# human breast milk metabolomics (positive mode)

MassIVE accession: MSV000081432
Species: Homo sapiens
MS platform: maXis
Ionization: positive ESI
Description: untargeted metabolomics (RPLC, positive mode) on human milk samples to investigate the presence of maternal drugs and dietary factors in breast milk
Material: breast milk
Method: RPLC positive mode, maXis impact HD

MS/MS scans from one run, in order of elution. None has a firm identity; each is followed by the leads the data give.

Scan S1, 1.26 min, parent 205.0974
strong (>30%): 118.065 [C8H8N+] 132.080 [C9H10N+] 142.064 [C10H8N+] 143.071 146.060 [C9H8NO+]
medium (5-30%): 115.055 [C9H7+] 130.062 144.080 [C10H10N+] 159.093 [C10H11N2+] 188.069
Interpretation: Tentatively Tryptophan, NC(Cc1c[nH]c2ccccc12)C(=O)O (C11H12N2O2, [M+H]+). Class: Indoles and derivatives.
Possible structures for C11H12N2O2 [M+H]+ (probability): Tryptophan, NC(Cc1c[nH]c2ccccc12)C(=O)O 69%; other 31%

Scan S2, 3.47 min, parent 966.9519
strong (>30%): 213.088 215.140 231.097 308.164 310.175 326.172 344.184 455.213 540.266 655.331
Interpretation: Unassigned.

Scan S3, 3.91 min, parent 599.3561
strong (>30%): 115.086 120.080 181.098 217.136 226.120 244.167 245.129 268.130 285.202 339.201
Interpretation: By mass alone: 115.086 C5H11N2O+.
